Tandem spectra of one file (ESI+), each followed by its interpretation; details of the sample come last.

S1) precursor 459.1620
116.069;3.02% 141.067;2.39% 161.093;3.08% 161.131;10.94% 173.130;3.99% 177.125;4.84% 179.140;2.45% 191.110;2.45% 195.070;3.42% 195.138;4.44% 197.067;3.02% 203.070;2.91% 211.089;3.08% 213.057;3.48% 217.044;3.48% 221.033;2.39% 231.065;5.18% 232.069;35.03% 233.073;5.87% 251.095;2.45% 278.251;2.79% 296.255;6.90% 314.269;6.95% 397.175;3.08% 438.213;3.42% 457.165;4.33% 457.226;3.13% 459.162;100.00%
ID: Tentative composition C22H28NaO9+. RT 177 s.
Structure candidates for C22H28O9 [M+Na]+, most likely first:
COc1cc(C(O)C(CO)Oc2c(OC)cc(C=CCO)cc2OC)cc(OC)c1O (0.20)
COc1cc(CC2CO2)cc(OC)c1OC(C)C(O)c1cc(OC)c(OC)c(O)c1O (in silico) (0.04)
other (0.76)
Fragment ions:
161.093 C9H14NaO+
161.131 C12H17+
179.140 C10H20NaO+
195.138 C12H19O2+
203.070 C12H11O3+
217.044 C10H10NaO4+
231.065 C13H11O4+
459.162 C22H28NaO9+ (precursor)

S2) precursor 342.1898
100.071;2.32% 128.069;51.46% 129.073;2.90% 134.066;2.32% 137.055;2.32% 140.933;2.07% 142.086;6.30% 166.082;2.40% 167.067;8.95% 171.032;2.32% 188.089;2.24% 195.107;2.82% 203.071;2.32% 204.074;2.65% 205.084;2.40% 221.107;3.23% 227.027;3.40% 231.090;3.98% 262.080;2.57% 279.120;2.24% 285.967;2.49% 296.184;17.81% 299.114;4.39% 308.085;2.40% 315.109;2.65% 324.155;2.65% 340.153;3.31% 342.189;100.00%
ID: Precursor loses CH2O2 to 296.184. Low-mass fragments fit 142.086 C7H12NO2+. RT 178 s.

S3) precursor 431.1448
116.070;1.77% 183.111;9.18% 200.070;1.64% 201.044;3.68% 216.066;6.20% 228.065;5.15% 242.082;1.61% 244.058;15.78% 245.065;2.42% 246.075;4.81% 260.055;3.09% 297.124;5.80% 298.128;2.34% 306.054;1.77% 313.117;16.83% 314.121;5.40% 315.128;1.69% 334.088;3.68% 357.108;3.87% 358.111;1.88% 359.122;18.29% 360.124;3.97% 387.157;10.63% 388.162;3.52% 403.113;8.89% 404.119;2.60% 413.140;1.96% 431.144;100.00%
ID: Precursor loses C2H4 to 403.113, C8H13NO5 to 228.065. Low-mass fragments fit 116.070 C5H10NO2+. RT 191 s.

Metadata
Organism or sample type: Citrus sinensis
Mass spectrometer: maXis 4G
Preparation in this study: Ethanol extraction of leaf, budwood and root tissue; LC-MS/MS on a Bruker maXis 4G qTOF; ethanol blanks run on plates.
This injection: strain: Valencia scion; extract: ethanol; genotype: rootstock Swingle; setting: orchard grove; disease rating: 3; material: Budwood
Dataset: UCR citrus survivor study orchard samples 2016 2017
